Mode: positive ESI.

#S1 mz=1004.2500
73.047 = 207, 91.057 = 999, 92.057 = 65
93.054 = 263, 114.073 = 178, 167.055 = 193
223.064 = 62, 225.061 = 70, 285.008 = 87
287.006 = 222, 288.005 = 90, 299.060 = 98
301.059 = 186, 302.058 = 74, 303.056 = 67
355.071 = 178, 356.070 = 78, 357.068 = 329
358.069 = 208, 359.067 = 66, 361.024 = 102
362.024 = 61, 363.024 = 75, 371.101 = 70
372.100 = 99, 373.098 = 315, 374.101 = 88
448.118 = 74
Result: Small ions: 93.054 C3H9O3+. RT 662 s.

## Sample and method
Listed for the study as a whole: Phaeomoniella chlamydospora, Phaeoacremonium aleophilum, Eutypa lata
MS platform: Q Exactive
Sample: material: fungal culture extract
Title: Fungal Siderophores
Accession: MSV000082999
